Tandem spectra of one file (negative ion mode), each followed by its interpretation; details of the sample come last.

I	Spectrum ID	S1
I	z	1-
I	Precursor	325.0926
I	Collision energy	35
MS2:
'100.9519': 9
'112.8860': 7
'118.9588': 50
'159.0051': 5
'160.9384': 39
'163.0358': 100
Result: Ion formula probably C15H17O8-. This ion alone may not settle the call. Much of the strong signal is not assigned to this ion. RT 42.0 min.

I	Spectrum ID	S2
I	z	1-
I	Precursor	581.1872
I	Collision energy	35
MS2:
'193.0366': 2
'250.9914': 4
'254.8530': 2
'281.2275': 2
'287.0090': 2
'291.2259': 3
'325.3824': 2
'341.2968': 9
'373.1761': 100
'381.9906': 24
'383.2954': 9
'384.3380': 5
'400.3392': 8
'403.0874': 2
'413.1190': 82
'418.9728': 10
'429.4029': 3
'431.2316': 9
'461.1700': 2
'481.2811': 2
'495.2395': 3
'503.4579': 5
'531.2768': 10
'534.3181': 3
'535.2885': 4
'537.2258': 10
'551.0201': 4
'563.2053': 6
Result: Ion formula probably C27H33O14-. A better scan would help confirm this. Much of the strong signal is not assigned to this ion. RT 42.0 min.

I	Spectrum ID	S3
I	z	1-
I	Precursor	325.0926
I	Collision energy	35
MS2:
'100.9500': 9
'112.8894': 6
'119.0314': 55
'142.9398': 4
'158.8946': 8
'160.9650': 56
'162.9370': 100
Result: Ion formula probably C15H17O8-. Much of the strong signal is not assigned to this ion. RT 41.9 min.

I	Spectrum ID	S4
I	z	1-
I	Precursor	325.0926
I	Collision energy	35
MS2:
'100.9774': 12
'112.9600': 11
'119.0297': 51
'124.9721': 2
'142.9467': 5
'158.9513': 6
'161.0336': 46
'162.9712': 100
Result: Ion formula probably C15H17O8-. A better scan would help confirm this. Much of the strong signal is not assigned to this ion. RT 41.9 min.

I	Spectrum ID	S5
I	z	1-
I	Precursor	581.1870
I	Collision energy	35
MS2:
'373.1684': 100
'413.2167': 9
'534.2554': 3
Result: Ion formula probably C27H33O14-. A better scan would help confirm this. RT 42.0 min.

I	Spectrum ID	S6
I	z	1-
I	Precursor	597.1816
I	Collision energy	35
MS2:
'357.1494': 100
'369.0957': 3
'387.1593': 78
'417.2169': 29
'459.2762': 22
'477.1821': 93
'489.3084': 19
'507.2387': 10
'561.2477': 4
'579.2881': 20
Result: Formula candidates: C19H39N2O15P2- 0.09. RT 41.9 min.

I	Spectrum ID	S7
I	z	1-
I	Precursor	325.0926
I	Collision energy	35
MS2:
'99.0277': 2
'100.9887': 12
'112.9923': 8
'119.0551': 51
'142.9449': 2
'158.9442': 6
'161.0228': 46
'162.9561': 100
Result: Ion formula probably C15H17O8-. Much of the strong signal is not assigned to this ion. RT 42.0 min.

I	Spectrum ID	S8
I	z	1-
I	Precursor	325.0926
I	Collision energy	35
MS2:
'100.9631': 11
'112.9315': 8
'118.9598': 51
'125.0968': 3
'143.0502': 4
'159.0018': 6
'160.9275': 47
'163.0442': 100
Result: Ion formula probably C15H17O8-. A better scan would help confirm this. Much of the strong signal is not assigned to this ion. RT 41.8 min.

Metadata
Listed for the study as a whole: Petroselinum crispum, blank sample
MS platform: LTQ-FT (Thermo Fisher Scientific)
Sample metadata: tissue: root; treatment: cultivation shelf grown; organism: Petroselinum crispum
Study: LC-MS analysis of parsley
Repository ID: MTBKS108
